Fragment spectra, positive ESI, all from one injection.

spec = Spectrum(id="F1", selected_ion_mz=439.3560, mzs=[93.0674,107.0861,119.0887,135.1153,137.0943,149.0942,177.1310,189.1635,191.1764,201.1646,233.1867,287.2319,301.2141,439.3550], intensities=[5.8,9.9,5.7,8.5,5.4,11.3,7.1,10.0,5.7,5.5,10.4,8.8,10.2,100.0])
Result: Composition C30H47O2+; not identified further. RT 578 s.

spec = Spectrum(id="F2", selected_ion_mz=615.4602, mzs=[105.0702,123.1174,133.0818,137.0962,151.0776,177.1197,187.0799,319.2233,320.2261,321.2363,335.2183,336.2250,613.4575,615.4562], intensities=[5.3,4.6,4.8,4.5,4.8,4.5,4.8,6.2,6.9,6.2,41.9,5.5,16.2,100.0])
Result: Tentative composition C36H64NaO6+. A better scan would help confirm this. Confidence 0.87. RT 587 s.
Peak formulas, by exact mass: 105.0702: C8H9+ | 123.1174: C9H15+ | 137.0962: C9H13O+ | 319.2233: C18H32NaO3+ | 335.2183: C18H32NaO4+ | 615.4562: C36H64NaO6+ (precursor)

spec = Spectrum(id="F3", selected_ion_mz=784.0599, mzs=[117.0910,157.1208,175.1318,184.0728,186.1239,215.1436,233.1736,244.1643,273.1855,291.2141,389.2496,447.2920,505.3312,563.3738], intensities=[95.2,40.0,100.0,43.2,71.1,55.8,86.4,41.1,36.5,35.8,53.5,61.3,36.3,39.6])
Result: By mass alone: 117.0910 C6H13O2+. RT 588 s.

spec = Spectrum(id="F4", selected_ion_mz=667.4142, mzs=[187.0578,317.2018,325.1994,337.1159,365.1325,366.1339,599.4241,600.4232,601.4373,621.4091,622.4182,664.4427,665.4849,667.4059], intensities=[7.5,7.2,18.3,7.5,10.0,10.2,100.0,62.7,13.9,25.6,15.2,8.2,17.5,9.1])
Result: Tentative composition C38H60NaO8+. A better scan would help confirm this. Confidence 0.71. RT 591 s.
Peak formulas, by exact mass: 187.0578: C6H12NaO5+ | 325.1994: C18H29O5+ | 621.4091: C37H58NaO6+ | 622.4182: C37H59NaO6+•

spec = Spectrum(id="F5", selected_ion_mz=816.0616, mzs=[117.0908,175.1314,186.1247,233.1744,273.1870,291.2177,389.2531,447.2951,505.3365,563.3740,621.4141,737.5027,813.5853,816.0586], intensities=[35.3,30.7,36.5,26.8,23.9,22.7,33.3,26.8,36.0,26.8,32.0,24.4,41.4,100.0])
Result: By mass alone: 117.0908 C6H13O2+. RT 599 s.

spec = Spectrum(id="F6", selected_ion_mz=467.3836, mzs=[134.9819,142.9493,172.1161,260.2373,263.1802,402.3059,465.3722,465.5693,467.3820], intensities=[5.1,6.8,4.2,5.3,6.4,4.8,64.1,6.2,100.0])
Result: Tentative composition C30H52NaO2+. A better scan would help confirm this. RT 604 s.

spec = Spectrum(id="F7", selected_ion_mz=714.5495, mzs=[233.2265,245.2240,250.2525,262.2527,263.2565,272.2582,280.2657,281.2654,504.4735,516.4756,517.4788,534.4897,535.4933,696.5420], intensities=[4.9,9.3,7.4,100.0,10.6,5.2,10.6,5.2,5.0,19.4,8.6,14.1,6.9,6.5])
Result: Tentatively the lipid HexCer 34:2;O3 (C40H75NO9, [M+H]+). Confidence 0.51. RT 605 s.
Peak formulas, by exact mass: 233.2265: C17H29+ | 250.2525: C17H32N+ | 262.2527: C18H32N+ | 272.2582: C16H34NO2+ | 504.4735: C33H62NO2+ | 516.4756: C34H62NO2+ | 696.5420: C40H74NO8+

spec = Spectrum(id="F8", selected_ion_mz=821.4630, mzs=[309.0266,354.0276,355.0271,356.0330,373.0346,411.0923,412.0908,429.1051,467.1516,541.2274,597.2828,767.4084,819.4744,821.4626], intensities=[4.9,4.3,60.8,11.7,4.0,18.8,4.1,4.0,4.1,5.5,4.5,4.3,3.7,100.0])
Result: Tentative composition C42H70NaO14+. A better scan would help confirm this. Confidence 0.76. RT 608 s.
Peak formulas, by exact mass: 411.0923: C18H19O11+ | 541.2274: C26H37O12+ | 821.4626: C42H70NaO14+ (precursor)

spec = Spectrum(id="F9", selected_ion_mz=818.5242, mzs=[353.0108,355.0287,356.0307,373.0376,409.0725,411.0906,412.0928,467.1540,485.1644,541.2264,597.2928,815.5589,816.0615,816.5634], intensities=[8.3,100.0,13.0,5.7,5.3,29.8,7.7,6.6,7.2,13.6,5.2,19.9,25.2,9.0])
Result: Tentative composition C42H76NO14+. Another ion of the same compound would help confirm this. Confidence 0.82. RT 609 s.
Peak formulas, by exact mass: 355.0287: C14H11O11+ | 373.0376: C14H13O12+ | 411.0906: C18H19O11+

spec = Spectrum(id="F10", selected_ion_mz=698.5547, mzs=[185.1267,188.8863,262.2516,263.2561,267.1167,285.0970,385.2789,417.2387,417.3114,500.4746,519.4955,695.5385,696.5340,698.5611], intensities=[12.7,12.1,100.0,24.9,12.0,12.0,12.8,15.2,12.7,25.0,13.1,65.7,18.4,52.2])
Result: Probably HexCer 34:2;O2, C40H75NO8, as [M+H]+. RT 625 s.

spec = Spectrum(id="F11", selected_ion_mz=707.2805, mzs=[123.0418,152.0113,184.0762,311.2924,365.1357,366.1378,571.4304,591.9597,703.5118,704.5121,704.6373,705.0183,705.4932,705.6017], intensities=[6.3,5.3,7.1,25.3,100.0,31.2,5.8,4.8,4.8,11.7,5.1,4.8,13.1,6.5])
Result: Tentative composition C40H44NaO10+. Confidence 0.66. RT 644 s.
Peak formulas, by exact mass: 123.0418: C5H8NaO2+

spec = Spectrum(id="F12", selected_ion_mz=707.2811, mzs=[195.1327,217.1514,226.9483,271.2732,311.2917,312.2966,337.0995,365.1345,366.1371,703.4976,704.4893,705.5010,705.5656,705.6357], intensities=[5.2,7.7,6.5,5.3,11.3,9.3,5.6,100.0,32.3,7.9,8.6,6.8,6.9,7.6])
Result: Tentative composition C40H44NaO10+. Confidence 0.59. RT 648 s.
Peak formulas, by exact mass: 365.1345: C20H22NaO5+

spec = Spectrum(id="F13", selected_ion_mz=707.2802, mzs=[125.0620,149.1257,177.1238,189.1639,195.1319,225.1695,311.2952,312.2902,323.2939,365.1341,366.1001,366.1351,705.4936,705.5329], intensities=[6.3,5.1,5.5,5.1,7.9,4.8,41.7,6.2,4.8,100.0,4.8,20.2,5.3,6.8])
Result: Tentative composition C40H44NaO10+. Confidence 0.52. RT 652 s.
Peak formulas, by exact mass: 177.1238: C10H18NaO+ | 189.1639: C14H21+ | 365.1341: C20H22NaO5+

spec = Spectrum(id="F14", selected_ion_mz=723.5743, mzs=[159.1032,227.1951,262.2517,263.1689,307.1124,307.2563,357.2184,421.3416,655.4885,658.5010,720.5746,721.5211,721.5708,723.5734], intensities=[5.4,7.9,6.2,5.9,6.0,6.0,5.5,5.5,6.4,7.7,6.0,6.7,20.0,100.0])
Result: Unknown. RT 662 s.

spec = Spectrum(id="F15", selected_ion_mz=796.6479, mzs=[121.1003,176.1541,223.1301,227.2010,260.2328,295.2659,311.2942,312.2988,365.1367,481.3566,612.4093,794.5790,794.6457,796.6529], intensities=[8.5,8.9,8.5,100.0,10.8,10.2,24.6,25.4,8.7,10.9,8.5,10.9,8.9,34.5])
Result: By mass alone: 121.1003 C9H13+. RT 663 s.

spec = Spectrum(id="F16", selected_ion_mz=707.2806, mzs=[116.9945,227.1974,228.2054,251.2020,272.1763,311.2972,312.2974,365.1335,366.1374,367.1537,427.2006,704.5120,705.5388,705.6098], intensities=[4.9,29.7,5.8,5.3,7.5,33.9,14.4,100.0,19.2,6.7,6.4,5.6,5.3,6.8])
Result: Tentative composition C40H44NaO10+. Confidence 0.57. RT 665 s.
Peak formulas, by exact mass: 365.1335: C20H22NaO5+ | 367.1537: C22H23O5+ | 427.2006: C30H28NaO+

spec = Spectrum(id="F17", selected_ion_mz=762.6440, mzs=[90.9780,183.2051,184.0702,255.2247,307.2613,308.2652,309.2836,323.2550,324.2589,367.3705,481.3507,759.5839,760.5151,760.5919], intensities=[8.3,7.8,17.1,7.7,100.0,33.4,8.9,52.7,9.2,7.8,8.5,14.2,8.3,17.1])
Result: No confident match or formula. RT 667 s.

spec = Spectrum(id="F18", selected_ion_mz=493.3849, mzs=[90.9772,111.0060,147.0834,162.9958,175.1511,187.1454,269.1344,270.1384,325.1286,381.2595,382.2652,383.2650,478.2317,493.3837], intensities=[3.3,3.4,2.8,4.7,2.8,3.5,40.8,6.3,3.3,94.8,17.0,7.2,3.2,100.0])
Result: C28H54NaO5+; most likely C28H54O5 as [M+Na]+. No structure assigned. A better scan would help confirm this. Confidence 0.88. RT 672 s.
Peak formulas, by exact mass: 269.1344: C12H22NaO5+ | 381.2595: C20H38NaO5+ | 493.3837: C28H54NaO5+ (precursor)

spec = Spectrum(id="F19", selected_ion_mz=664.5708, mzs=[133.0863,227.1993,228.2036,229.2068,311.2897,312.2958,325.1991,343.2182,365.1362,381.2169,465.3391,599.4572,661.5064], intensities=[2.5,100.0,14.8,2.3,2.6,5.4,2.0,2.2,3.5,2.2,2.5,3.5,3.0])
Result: Ranked ion formulas (unconfirmed): C37H78NO8+ 0.31. RT 688 s.

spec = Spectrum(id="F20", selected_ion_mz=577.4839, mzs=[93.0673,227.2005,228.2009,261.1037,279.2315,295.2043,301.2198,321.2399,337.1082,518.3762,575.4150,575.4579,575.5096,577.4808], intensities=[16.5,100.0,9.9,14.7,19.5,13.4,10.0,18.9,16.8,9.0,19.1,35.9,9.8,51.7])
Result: Unassigned. RT 688 s.

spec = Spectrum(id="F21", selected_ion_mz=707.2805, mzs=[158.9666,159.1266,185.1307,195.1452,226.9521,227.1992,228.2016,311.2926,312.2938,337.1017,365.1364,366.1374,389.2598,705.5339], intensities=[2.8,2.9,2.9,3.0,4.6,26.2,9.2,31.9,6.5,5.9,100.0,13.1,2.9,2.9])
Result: Tentative composition C40H44NaO10+. Confidence 0.54. RT 695 s.
Peak formulas, by exact mass: 227.1992: C14H27O2+

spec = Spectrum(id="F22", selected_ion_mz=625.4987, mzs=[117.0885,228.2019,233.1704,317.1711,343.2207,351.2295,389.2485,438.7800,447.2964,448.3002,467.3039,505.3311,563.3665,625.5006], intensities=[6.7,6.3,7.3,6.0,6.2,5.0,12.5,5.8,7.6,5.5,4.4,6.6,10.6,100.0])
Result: Tentative composition C35H70NaO7+. Another ion of the same compound would help confirm this. RT 699 s.

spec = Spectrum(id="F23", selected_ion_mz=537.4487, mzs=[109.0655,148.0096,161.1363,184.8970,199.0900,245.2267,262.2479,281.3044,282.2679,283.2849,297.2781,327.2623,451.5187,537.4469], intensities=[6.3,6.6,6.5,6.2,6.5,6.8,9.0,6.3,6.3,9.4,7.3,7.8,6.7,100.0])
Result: Tentative composition C31H62NaO5+. Another ion of the same compound would help confirm this. RT 699 s.

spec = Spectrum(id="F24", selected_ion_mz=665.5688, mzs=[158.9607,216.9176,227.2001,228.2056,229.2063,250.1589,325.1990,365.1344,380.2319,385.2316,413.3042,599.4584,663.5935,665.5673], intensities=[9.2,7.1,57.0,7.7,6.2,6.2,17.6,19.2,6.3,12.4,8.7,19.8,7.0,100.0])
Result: Tentative composition C41H77O6+. Another ion of the same compound would help confirm this. RT 702 s.

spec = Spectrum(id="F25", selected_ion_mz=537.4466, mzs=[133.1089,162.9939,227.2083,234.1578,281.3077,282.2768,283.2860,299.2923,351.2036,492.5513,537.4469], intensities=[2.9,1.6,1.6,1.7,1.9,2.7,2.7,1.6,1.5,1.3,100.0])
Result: Tentative composition C31H62NaO5+. Another ion of the same compound would help confirm this. RT 712 s.

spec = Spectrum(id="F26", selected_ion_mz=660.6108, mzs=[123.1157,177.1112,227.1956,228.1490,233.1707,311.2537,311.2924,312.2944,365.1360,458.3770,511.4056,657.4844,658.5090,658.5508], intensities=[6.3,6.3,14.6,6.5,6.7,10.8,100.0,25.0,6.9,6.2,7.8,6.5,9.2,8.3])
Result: Ranked ion formulas (unconfirmed): C39H82NO6+ 0.29. By mass alone: 123.1157 C9H15+. RT 712 s.

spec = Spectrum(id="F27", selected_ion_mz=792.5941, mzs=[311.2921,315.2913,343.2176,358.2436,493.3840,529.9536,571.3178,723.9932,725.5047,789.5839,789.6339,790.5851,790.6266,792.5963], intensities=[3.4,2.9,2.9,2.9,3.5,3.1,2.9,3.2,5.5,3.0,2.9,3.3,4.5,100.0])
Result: Composition C44H83NNaO9+; not identified further. Another ion of the same compound would help confirm this. RT 716 s.

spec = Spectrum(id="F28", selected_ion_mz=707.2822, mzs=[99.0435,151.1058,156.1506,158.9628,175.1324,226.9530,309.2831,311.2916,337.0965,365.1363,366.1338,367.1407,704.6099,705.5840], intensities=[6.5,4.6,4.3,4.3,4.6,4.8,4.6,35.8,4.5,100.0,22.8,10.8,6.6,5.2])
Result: Tentative composition C40H44NaO10+. A better scan would help confirm this. Confidence 0.71. RT 725 s.
Peak formulas, by exact mass: 99.0435: C5H7O2+ | 175.1324: C9H19O3+

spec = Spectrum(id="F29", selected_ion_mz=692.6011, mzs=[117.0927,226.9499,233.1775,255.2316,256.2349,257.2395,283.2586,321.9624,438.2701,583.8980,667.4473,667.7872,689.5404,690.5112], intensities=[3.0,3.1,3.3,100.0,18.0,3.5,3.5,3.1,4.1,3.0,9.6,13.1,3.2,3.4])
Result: Ranked ion formulas (unconfirmed): C39H82NO8+ 0.12. RT 749 s.

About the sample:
Source: Homo sapiens
Acquired on: maXis
Study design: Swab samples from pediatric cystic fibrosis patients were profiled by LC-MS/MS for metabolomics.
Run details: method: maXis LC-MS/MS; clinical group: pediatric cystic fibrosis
Data set: Pediatric CF samples
